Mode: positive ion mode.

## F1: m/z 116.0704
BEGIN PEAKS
59.990|17%
60.045|5% (C2H6NO+)
70.065|100% (C4H8N+)
88.021|17%
116.070|23% (C5H10NO2+ (precursor))
END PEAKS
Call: [M+H]+ of C5H9NO2; best candidate, uncertain: Proline, O=C(O)C1CCCN1. (p = 0.60). Eluted at 10.7 min.
Structure candidates for C5H9NO2 [M+H]+, most likely first: 60% Proline, O=C(O)C1CCCN1; 4% 2-(prop-1-enylamino)acetic acid, CC=CNCC(=O)O; 36% something else

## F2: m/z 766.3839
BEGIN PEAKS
57.070|12% (C4H9+)
71.085|34% (C5H11+)
73.065|3%
85.101|21% (C6H13+)
87.044|23% (C4H7O2+)
89.060|100% (C4H9O2+)
95.085|10% (C7H11+)
109.028|21% (C6H5O2+)
109.101|10% (C8H13+)
121.065|12% (C8H9O+)
127.039|8% (C6H7O3+)
131.070|4% (C6H11O3+)
133.086|47% (C6H13O3+)
135.080|3%
147.080|10% (C10H11O+)
149.096|5% (C10H13O+)
163.112|4%
165.091|7% (C10H13O2+)
169.049|46% (C8H9O4+)
177.112|6% (C8H17O4+)
247.205|26% (C17H27O+)
291.231|19% (C19H31O2+)
END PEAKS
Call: Likely formula C35H56O17 ([M+NH4]+, ion C35H60NO17+). (p = 0.88). Eluted at 10.9 min.

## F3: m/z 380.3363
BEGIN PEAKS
57.070|5% (C4H9+)
71.085|4%
85.101|3%
89.060|100%
107.070|9% (C4H11O3+)
133.086|55%
151.096|8% (C6H15O4+)
177.112|8%
195.122|44% (C8H19O5+)
END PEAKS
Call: [M+NH4]+ of C20H42O5; probably 3,6,9,12-Tetraoxatetracosan-1-ol, CCCCCCCCCCCCOCCOCCOCCOCCO or a near isomer. (p = 0.84). Eluted at 11.2 min.
Structure candidates for C20H42O5 [M+NH4]+, most likely first: 35% 3,6,9,12-Tetraoxatetracosan-1-ol, CCCCCCCCCCCCOCCOCCOCCOCCO; 9% 2-[2-[2-(2-dodecan-2-yloxyethoxy)ethoxy]ethoxy]ethanol, CCCCCCCCCCC(C)OCCOCCOCCOCCO; 6% 2-[2-[2-(2-dodecan-3-yloxyethoxy)ethoxy]ethoxy]ethanol, CCCCCCCCCC(CC)OCCOCCOCCOCCO; 50% something else

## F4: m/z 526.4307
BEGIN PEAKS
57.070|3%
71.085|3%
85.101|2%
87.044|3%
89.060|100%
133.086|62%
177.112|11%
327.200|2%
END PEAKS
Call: Tentatively CCCCCCCCCCCCCOCCOCCOCCOCCOCCOCCOCCO or a related isomer (C27H56O8, [M+NH4]+). Class: Organooxygen compounds. (p = 0.69). Eluted at 11.6 min.
Structure candidates for C27H56O8 [M+NH4]+, most likely first: 69% CCCCCCCCCCCCCOCCOCCOCCOCCOCCOCCOCCO; 4% CC(C)CCCCCCCCCCOCCOCCOCCOCCOCCOCCOCCO; 27% something else

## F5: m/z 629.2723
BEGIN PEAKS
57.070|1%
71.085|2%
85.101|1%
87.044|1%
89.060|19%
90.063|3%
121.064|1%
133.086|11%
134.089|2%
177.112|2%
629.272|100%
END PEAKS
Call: By mass alone: 133.086 C6H13O3+, 89.060 C4H9O2+, 87.044 C4H7O2+, 71.085 C5H11+. Possible markers: 133.086 (polyethylene glycol unit), 89.060 (polyethylene glycol unit). Ranked ion formulas (unconfirmed): C37H41O9+, score 0.13. Eluted at 12.8 min.

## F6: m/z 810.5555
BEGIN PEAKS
57.070|12% (C4H9+)
71.085|35% (C5H11+)
73.065|3%
85.101|20% (C6H13+)
87.044|28% (C4H7O2+)
89.060|100% (C4H9O2+)
121.065|11% (C8H9O+)
130.086|3%
131.070|5% (C6H11O3+)
133.086|47% (C6H13O3+)
135.080|3%
147.080|9% (C10H11O+)
149.096|5% (C10H13O+)
163.111|5% (C11H15O+)
165.091|6% (C10H13O2+)
177.112|6% (C8H17O4+)
247.205|28% (C17H27O+)
291.231|21% (C19H31O2+)
END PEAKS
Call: Tentatively CCCCCCCCCc1ccc(OCCOCCOCCOCCOCCOCCOCCOCCOCCOCCOCCOCCOCCO)cc1 or a related isomer (C41H76O14, [M+NH4]+). (p = 0.52). Eluted at 12.9 min.
Structure candidates for C41H76O14 [M+NH4]+, most likely first: 27% CCCCCCCCCc1ccc(OCCOCCOCCOCCOCCOCCOCCOCCOCCOCCOCCOCCOCCO)cc1; 7% CCCCCCC(C)(C)c1ccc(OCCOCCOCCOCCOCCOCCOCCOCCOCCOCCOCCOCCOCCO)cc1; 5% CCC(C)CCC(CC)c1ccc(OCCOCCOCCOCCOCCOCCOCCOCCOCCOCCOCCOCCOCCO)cc1; 4% CCCCCC(C)(CC)c1ccc(OCCOCCOCCOCCOCCOCCOCCOCCOCCOCCOCCOCCOCCO)cc1; 57% something else

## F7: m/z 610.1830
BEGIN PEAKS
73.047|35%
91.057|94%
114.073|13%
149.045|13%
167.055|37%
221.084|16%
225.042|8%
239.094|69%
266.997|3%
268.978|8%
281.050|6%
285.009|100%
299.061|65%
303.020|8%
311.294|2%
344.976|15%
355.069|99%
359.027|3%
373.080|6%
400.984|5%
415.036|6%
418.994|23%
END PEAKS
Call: Likely siloxane background ion. (p = 0.95). Eluted at 13.1 min.

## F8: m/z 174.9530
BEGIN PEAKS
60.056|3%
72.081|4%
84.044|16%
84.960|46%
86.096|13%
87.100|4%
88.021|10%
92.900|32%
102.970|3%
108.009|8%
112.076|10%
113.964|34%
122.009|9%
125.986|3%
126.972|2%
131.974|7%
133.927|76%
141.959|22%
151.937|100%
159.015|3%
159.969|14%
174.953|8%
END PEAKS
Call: Likely inorganic or metal-containing ion. (p = 0.80). Eluted at 13.4 min.

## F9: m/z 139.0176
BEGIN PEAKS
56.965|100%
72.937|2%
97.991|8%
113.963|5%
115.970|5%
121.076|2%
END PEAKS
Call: Probably not a sample metabolite as such: calcium adduct ion, CaC4H7N2O+. A better scan would help confirm this. (p = 0.90). Eluted at 14.1 min.

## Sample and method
Species: Nicotiana benthamiana
Instrument: Q Exactive
Study design: Kava biosynthesis genes were transiently expressed in Nicotiana benthamiana leaves to test kavalactone pathway steps. Leaves received empty vector, single genes or gene combinations, and some were also fed deuterated cinnamic acid.
Genotype: empty vector control
Project: Transient expression of SPS, KOMT1, and CYP719A26 from kava
Repository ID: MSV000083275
